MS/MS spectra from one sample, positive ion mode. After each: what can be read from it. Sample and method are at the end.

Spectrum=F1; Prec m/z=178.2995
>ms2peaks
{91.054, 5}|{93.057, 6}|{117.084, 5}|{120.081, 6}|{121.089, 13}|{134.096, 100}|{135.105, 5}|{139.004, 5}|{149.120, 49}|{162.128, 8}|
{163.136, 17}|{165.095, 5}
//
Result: No formula scored well. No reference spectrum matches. Eluted at 15.2 min.

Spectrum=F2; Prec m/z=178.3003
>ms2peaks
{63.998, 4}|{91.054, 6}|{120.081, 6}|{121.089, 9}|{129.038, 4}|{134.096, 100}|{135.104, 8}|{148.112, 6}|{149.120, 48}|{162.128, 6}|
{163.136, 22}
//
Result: No formula scored well. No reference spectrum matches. Eluted at 15.2 min.

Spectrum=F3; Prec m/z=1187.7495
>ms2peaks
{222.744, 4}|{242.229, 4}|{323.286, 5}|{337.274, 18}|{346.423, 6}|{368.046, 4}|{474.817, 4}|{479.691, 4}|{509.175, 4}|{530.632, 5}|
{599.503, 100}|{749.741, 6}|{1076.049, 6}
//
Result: Likely formula C63H112O16P2 ([M+H]+, ion C63H113O16P2+). Some main peaks are unassigned, so the spectrum may be mixed. Eluted at 15.2 min.

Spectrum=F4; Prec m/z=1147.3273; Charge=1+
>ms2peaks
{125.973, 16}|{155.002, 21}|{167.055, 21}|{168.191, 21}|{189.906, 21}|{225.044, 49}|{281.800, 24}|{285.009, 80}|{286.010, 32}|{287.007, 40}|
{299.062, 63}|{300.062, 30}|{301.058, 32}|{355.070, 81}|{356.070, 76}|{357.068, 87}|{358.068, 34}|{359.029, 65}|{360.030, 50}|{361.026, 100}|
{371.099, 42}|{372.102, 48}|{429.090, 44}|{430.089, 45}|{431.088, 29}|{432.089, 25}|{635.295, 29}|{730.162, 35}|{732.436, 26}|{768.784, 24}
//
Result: Reads as siloxane background ion. (p = 0.95). Eluted at 15.1 min.

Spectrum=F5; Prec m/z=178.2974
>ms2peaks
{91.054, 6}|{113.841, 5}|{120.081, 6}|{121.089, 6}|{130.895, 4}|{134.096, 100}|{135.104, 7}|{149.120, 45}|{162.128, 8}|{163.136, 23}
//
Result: No formula scored well. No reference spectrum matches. Eluted at 15.1 min.

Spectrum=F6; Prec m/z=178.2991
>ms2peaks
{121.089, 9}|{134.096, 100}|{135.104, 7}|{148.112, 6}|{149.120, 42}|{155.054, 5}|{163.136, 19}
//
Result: No formula scored well. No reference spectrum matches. Eluted at 15.2 min.

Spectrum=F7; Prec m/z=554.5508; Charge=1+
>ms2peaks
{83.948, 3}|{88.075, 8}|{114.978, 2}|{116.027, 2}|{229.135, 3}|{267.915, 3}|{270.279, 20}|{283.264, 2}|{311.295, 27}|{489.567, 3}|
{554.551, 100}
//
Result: The ion is C35H72NO3+. This scan alone may not settle the call. (p = 0.96). Eluted at 15.2 min.
Peak formulas, by exact mass: 270.279 C17H36NO+; 283.264 C18H35O2+; 311.295 C20H39O2+; 554.551 C35H72NO3+ precursor

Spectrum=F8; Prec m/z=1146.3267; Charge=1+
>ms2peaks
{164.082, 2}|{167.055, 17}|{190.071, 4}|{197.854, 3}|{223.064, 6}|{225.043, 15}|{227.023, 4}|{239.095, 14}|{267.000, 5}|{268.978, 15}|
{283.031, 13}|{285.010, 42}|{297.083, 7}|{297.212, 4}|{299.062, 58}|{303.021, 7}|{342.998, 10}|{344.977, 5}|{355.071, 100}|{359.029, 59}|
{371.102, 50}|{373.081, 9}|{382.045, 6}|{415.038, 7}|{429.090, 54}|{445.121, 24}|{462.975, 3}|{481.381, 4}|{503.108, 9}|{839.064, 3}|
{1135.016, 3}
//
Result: Reads as siloxane background ion. (p = 0.95). Eluted at 15.2 min.

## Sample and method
Mass spectrometer: Orbitrap Fusion Lumos
Sample: method: C18 reverse phase, positive ESI, Orbitrap Fusion Lumos; run type: blank
Dataset: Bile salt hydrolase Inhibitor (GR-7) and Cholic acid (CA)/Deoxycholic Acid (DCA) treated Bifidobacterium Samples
Keywords: Bifidobacterium, Bile Acids, GR-7
Repository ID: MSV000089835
